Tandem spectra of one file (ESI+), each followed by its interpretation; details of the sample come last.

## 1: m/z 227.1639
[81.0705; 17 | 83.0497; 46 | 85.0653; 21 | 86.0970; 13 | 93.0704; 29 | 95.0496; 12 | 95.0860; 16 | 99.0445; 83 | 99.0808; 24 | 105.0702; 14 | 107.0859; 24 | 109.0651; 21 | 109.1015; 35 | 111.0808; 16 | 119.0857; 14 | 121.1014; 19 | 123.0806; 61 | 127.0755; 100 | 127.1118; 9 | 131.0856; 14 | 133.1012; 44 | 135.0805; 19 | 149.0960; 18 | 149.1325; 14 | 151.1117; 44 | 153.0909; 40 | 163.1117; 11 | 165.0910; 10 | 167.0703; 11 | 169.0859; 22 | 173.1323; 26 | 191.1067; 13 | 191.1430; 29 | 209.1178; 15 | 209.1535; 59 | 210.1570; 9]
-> Mass differences fit H2O to 209.1535, 2 H2O to 191.1430, 3 H2O to 173.1323. By mass alone: 151.1117 C10H15O+, 127.0755 C7H11O2+, 109.1015 C8H13+, 99.0445 C5H7O2+, 83.0497 C5H7O+. Observed at 132 s.

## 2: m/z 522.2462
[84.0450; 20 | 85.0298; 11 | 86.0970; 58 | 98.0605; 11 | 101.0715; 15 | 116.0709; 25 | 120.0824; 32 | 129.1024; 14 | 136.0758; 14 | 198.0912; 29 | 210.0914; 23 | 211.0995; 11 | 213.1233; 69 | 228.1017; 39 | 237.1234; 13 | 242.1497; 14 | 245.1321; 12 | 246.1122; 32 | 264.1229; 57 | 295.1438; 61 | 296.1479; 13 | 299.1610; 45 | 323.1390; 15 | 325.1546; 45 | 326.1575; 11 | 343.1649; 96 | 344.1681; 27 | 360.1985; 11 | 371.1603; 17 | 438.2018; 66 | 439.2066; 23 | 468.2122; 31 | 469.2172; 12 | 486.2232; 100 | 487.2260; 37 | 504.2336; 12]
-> C25H36N3O9+; most likely C25H35N3O9 as [M+H]+. No structure assigned. Class: Carboxylic acids and derivatives. Estimated probability 0.90. Observed at 132 s.
Candidates for C25H35N3O9 [M+H]+, with the chance of each: 0.14 O=C(CNC(Cc1ccccc1)C(=O)N1CCCC1C(=O)N1CCCC1C(=O)O)C(O)C(O)C(O)CO (in silico); 0.04 O=C(O)C1CCCN1C(=O)C1CCCN1C(=O)C(Cc1ccccc1)NCC1(O)OC(CO)C(O)C1O (in silico); 0.82 not listed

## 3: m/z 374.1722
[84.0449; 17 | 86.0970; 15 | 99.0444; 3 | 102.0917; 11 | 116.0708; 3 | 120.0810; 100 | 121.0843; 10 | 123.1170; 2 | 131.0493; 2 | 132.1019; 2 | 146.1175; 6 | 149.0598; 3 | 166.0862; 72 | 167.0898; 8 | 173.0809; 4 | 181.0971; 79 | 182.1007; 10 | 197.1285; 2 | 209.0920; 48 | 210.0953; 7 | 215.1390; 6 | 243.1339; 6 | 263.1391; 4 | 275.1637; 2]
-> C19H24N3O5+; most likely C19H23N3O5 as [M+H]+. No structure assigned. Estimated probability 0.74. Observed at 145 s.
Candidates for C19H23N3O5 [M+H]+, with the chance of each: 0.12 O=C1CCC(C(=O)N2CCCC2C(=O)NC(Cc2ccccc2)C(=O)O)N1 (in silico); 0.05 O=C1CCC(C(=O)NC(Cc2ccccc2)C(=O)N2CCCC2C(=O)O)N1; 0.83 not listed

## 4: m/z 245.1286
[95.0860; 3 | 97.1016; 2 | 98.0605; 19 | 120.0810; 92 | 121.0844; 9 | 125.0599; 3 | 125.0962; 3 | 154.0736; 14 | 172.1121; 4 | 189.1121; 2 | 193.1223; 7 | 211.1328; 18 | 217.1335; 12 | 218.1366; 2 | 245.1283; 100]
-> Mass differences fit CO to 217.1335. Tentatively cyclo(L-Phe-D-Pro), O=C1NC(Cc2ccccc2)C(=O)N2CCCC12 or a related isomer (C14H16N2O2, [M+H]+). Class: Carboxylic acids and derivatives. Estimated probability 0.65. Observed at 149 s.
Candidates for C14H16N2O2 [M+H]+, with the chance of each: 0.65 cyclo(L-Phe-D-Pro), O=C1NC(Cc2ccccc2)C(=O)N2CCCC12; 0.35 not listed

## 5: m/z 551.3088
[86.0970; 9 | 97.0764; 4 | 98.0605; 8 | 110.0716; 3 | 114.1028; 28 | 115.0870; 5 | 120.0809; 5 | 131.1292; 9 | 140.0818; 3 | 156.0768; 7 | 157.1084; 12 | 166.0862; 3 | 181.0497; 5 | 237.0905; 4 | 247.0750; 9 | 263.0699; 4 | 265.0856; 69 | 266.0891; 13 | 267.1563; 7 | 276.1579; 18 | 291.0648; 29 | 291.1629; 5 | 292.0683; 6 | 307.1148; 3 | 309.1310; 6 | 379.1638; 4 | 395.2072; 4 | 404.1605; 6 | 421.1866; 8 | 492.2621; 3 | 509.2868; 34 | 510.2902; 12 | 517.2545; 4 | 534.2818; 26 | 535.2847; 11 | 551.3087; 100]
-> Mass differences fit NH3 to 534.2818. Tentatively Hordatine A, NC(N)=NCCCCNC(=O)C=Cc1ccc2c(c1)C(C(=O)NCCCCN=C(N)N)C(c1ccc(O)cc1)O2 (C28H38N8O4, [M+H]+). Class: 2-arylbenzofuran flavonoids. Estimated probability 0.65. Observed at 136 s.
Candidates for C28H38N8O4 [M+H]+, with the chance of each: 0.65 Hordatine A, NC(N)=NCCCCNC(=O)C=Cc1ccc2c(c1)C(C(=O)NCCCCN=C(N)N)C(c1ccc(O)cc1)O2; 0.04 NNC=NCCCCNC(=O)C=Cc1ccc2c(c1)C(C(=O)NCCCCN=CNN)C(c1ccc(O)cc1)O2; 0.31 not listed

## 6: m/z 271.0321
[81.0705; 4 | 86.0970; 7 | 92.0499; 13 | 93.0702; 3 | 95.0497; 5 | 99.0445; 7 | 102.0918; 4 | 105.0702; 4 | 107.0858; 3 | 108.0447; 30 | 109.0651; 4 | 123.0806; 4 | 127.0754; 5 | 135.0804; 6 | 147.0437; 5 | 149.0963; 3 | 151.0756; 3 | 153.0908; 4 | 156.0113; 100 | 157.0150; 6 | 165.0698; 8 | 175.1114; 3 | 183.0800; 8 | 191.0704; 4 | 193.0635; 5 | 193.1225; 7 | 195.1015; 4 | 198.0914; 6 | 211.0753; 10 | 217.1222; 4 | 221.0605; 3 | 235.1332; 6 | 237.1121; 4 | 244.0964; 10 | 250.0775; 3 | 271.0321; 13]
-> Tentatively sulfamethizole, Cc1nnc(NS(=O)(=O)c2ccc(N)cc2)s1 (C9H10N4O2S2, [M+H]+). Class: Benzene and substituted derivatives. Estimated probability 0.58. Observed at 134 s.
Candidates for C9H10N4O2S2 [M+H]+, with the chance of each: 0.58 sulfamethizole, Cc1nnc(NS(=O)(=O)c2ccc(N)cc2)s1; 0.42 not listed

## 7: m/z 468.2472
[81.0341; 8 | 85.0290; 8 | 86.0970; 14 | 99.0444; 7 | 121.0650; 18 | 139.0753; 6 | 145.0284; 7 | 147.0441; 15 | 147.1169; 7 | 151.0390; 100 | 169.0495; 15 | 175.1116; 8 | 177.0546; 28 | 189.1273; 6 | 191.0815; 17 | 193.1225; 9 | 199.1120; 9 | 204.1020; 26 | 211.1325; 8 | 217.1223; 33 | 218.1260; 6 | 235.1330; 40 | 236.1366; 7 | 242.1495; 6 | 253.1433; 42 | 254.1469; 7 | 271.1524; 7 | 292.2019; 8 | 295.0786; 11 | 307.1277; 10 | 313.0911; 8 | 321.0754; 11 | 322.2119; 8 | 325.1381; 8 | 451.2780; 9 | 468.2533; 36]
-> Ion formula probably C20H38NO11+. Estimated probability 0.77. Observed at 154 s.

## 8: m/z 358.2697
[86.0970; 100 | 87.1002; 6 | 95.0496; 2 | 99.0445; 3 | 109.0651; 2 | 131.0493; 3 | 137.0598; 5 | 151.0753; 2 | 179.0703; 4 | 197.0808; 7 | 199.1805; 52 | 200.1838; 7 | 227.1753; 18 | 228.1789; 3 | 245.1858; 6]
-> C18H36N3O4+; most likely C18H35N3O4 as [M+H]+. No structure assigned. Estimated probability 0.96. Observed at 154 s.
Candidates for C18H35N3O4 [M+H]+, with the chance of each: 0.15 Leu-leu-leu, CC(C)CC(N)C(=O)NC(CC(C)C)C(=O)NC(CC(C)C)C(=O)O; 0.04 Ile-Ile-Ile, CCC(C)C(N)C(=O)NC(C(=O)NC(C(=O)O)C(C)CC)C(C)CC; 0.81 not listed

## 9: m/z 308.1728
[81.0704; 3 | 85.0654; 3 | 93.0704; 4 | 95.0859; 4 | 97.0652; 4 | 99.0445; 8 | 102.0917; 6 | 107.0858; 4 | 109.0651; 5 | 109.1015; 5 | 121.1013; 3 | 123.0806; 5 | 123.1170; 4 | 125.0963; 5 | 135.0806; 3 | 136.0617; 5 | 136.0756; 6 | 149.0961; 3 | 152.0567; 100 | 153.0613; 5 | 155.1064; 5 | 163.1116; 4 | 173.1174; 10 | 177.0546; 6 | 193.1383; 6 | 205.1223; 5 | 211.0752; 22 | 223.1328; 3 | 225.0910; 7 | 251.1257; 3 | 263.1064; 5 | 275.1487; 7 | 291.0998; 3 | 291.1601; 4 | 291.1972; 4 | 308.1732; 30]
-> By mass alone: 173.1174 C9H17O3+, 109.1015 C8H13+, 109.0651 C7H9O+, 102.0917 C5H12NO+, 99.0445 C5H7O2+. Observed at 147 s.

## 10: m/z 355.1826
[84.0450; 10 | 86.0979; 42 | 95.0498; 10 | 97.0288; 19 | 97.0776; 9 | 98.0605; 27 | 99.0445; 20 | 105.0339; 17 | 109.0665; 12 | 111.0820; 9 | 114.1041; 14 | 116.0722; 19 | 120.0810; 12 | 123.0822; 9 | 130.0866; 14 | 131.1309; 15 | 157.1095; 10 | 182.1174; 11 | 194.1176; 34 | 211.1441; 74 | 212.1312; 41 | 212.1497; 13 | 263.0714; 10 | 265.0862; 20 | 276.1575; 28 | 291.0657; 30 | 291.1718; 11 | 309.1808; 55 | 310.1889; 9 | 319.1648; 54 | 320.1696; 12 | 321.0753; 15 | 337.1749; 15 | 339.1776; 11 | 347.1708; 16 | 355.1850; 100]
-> By mass alone: 130.0866 C6H12NO2+, 120.0810 C8H10N+, 99.0445 C5H7O2+, 98.0605 C5H8NO+, 97.0288 C5H5O2+. Often a marker: 120.0810 (phenylalanine immonium); isomers are possible. Observed at 133 s.

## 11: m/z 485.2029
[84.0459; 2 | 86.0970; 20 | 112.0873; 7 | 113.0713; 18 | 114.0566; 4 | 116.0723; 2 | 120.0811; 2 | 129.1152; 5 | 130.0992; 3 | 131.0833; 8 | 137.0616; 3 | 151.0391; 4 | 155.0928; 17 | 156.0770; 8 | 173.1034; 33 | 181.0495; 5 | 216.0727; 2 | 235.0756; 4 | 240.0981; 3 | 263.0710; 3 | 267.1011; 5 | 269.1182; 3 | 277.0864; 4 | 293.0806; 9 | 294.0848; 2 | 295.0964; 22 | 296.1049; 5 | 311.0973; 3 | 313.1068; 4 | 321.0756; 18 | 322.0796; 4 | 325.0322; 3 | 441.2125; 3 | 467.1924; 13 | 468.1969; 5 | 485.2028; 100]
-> Mass differences fit H2O to 467.1924. By mass alone: 173.1034 C6H13N4O2+, 156.0770 C6H10N3O2+, 155.0928 C6H11N4O+, 113.0713 C5H9N2O+, 86.0970 C5H12N+. Often a marker: 86.0970 (leucine or isoleucine immonium); isomers are possible. Formula candidates: C24H29N4O7+ (92% of fragment height); C22H28F3N4O5+ (95% of fragment height). Observed at 155 s.

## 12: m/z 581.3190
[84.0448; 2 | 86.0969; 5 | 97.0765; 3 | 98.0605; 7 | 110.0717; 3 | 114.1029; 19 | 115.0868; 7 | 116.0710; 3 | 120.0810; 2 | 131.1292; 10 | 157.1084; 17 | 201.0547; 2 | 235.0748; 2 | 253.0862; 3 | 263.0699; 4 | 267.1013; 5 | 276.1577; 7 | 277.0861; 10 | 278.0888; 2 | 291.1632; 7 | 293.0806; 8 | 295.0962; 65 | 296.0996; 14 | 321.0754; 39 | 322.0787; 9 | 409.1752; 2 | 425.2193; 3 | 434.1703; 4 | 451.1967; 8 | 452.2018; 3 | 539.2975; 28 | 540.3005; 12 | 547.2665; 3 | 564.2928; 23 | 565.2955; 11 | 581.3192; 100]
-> Mass differences fit NH3 to 564.2928. Tentatively Hordatine B, COc1cc(C=CC(=O)NCCCCNC(=N)N)cc2c1OC(c1ccc(O)cc1)C2C(=O)NCCCCNC(=N)N or a related isomer (C29H40N8O5, [M+H]+). Class: 2-arylbenzofuran flavonoids. Estimated probability 0.51. Observed at 136 s.
Candidates for C29H40N8O5 [M+H]+, with the chance of each: 0.40 Hordatine B, COc1cc(C=CC(=O)NCCCCNC(=N)N)cc2c1OC(c1ccc(O)cc1)C2C(=O)NCCCCNC(=N)N; 0.08 COc1cc(C2Oc3ccc(C=CC(=O)NCCCCNC(=N)N)cc3C2C(=O)NCCCCNC(=N)N)ccc1O (in silico); 0.52 not listed

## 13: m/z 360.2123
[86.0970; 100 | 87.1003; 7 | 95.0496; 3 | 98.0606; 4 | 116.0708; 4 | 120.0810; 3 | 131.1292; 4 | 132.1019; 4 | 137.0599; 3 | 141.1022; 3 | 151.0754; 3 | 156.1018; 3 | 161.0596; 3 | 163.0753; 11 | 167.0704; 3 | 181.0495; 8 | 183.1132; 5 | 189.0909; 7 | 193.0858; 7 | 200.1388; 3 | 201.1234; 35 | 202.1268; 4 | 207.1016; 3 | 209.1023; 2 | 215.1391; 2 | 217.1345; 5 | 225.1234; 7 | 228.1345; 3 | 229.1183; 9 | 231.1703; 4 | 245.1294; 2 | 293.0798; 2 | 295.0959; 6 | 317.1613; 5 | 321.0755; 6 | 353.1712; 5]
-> Ion formula probably C16H30N3O6+. Estimated probability 0.61. Observed at 138 s.
Candidates for C16H29N3O6 [M+H]+, with the chance of each: 0.14 Leu-Asp-Ile, CCC(C)C(NC(=O)C(CC(=O)O)NC(=O)C(N)CC(C)C)C(=O)O; 0.11 Leu-Asp-Leu, CC(C)CC(N)C(=O)NC(CC(=O)O)C(=O)NC(CC(C)C)C(=O)O; 0.07 Asp-Ile-Leu, CCC(C)C(NC(=O)C(N)CC(=O)O)C(=O)NC(CC(C)C)C(=O)O; 0.06 Ile-Asp-Ile, CCC(C)C(N)C(=O)NC(CC(=O)O)C(=O)NC(C(=O)O)C(C)CC; 0.05 Asp-Ile-Ile, CCC(C)C(NC(=O)C(NC(=O)C(N)CC(=O)O)C(C)CC)C(=O)O; 0.57 not listed

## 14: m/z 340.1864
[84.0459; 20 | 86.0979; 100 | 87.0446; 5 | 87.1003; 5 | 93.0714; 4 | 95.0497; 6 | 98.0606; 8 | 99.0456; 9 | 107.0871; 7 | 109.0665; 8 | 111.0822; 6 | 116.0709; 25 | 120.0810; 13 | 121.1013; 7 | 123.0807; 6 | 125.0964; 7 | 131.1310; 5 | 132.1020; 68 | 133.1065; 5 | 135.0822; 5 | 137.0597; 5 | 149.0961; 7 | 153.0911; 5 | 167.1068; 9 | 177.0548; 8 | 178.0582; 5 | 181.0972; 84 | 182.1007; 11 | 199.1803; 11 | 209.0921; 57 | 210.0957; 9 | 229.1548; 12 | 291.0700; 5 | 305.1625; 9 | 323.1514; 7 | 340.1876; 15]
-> The ion is C16H26N3O5+. Estimated probability 0.99. Observed at 132 s.
Candidates for C16H25N3O5 [M+H]+, with the chance of each: 0.08 CC(C)CC(NC(=O)C1CCCN1C(=O)C1CCC(=O)N1)C(=O)O (in silico); 0.06 CCC(C)C(NC(=O)C1CCCN1C(=O)C1CCC(=O)N1)C(=O)O (in silico); 0.86 not listed

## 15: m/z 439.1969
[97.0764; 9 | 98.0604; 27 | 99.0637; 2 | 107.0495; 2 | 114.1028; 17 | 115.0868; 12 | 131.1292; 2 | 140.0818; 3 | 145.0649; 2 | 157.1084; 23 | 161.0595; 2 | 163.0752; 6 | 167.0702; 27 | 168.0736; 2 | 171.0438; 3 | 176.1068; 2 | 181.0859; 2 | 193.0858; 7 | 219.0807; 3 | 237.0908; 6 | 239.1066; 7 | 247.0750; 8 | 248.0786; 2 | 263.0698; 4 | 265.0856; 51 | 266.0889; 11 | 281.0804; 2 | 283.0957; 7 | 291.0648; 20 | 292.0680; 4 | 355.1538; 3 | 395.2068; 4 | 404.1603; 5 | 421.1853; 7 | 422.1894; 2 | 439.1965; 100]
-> Mass differences fit H2O to 421.1853, H2O + NH3 to 404.1603. Tentatively NC(N)=NCCCCNC(=O)C1c2cc(C=CC(=O)O)ccc2OC1c1ccc(O)cc1 or a related isomer (C23H26N4O5, [M+H]+). Estimated probability 0.51. Observed at 165 s.
Candidates for C23H26N4O5 [M+H]+, with the chance of each: 0.38 NC(N)=NCCCCNC(=O)C1c2cc(C=CC(=O)O)ccc2OC1c1ccc(O)cc1; 0.07 NC(N)=NCCCCNC(=O)C=Cc1ccc2c(c1)C(C(=O)O)C(c1ccc(O)cc1)O2; 0.03 N=C(N)NCCCCNC(=O)C1C(=Cc2ccc(O)cc2)C(=O)OC1c1ccc(O)cc1 (in silico); 0.52 not listed

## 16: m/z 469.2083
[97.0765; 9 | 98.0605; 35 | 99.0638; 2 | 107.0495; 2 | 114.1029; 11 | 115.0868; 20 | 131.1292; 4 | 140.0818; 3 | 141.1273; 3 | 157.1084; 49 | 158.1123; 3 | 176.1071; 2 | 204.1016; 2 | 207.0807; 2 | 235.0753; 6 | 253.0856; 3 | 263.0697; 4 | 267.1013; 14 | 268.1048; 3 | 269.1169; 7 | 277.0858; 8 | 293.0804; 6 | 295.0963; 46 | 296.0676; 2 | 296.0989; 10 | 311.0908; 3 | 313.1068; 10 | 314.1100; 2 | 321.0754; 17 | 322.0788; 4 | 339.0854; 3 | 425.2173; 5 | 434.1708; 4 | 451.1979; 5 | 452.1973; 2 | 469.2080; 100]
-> Mass differences fit H2O to 451.1979. C24H29N4O6+; most likely C24H28N4O6 as [M+H]+. No structure assigned. Estimated probability 0.84. Observed at 163 s.

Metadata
Listed for the study as a whole: Homo sapiens, environmental samples
Acquired on: Orbitrap (Q-Exactive)
Study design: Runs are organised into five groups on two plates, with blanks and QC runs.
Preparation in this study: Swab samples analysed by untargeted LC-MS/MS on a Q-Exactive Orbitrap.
Run details: material: swab
